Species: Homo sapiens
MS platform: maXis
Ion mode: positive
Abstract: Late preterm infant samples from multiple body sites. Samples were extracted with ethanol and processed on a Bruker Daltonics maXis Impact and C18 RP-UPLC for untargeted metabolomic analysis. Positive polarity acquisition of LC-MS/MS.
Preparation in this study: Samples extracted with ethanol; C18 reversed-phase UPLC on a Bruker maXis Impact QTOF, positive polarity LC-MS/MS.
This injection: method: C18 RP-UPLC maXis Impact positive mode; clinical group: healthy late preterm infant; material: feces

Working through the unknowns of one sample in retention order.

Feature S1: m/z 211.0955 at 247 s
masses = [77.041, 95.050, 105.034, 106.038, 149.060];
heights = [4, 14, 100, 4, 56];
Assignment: Tentatively 2-(2-Hydroxyethoxy)ethyl benzoate, O=C(OCCOCCO)c1ccccc1 or a related isomer (C11H14O4, [M+H]+). Confidence 0.52.
Ranked candidates for C11H14O4 [M+H]+: 2-(2-Hydroxyethoxy)ethyl benzoate, O=C(OCCOCCO)c1ccccc1: 44%; not listed: 56%
Annotated peaks: 149.060: C9H9O2+; 105.034: C7H5O+

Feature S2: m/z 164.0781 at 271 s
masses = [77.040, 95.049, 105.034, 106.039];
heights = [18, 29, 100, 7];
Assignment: Ion formula C10H11O2+; adduct and structure open. What was isolated is the M+1 isotope of that ion.

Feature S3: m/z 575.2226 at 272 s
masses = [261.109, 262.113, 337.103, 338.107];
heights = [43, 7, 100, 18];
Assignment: Tentative composition C31H36NaO9+. Confidence 0.60.
Annotated peaks: 337.103: C18H18NaO5+; 261.109: C13H18NaO4+

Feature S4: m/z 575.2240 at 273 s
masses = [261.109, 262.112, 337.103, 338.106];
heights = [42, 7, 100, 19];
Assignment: Tentative composition C31H36NaO9+. Confidence 0.60.
Annotated peaks: 337.103: C18H18NaO5+; 261.109: C13H18NaO4+

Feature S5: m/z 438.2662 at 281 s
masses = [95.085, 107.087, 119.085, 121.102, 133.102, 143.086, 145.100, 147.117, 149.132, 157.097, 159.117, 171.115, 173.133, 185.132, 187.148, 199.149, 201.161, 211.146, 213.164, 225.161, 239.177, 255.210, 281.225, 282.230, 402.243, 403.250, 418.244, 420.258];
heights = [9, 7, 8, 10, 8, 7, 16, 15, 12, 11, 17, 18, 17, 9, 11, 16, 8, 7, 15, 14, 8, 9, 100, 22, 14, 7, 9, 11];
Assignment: Likely formula C24H39NO4S ([M+H]+, ion C24H40NO4S+). Likely class: Steroids and steroid derivatives. Confidence 0.84.
Annotated peaks: 420.258: C24H38NO3S+; 281.225: C21H29+; 255.210: C19H27+; 213.164: C16H21+; 187.148: C14H19+; 185.132: C14H17+; 173.133: C13H17+; 159.117: C12H15+; 149.132: C11H17+; 147.117: C11H15+; 143.086: C11H11+; 133.102: C10H13+; 121.102: C9H13+; 119.085: C9H11+; 95.085: C7H11+

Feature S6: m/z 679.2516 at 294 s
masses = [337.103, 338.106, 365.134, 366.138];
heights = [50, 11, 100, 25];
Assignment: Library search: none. Ranked ion formulas (unconfirmed): C26H44N2NaO17+ 0.12.

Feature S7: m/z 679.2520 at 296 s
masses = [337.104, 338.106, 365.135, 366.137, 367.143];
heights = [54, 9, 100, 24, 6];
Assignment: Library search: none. Ranked ion formulas (unconfirmed): C26H44N2NaO17+ 0.10.

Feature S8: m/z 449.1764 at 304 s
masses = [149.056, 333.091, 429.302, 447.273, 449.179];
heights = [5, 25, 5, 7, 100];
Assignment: Tentative composition C21H30NaO9+. A better scan would help confirm this.
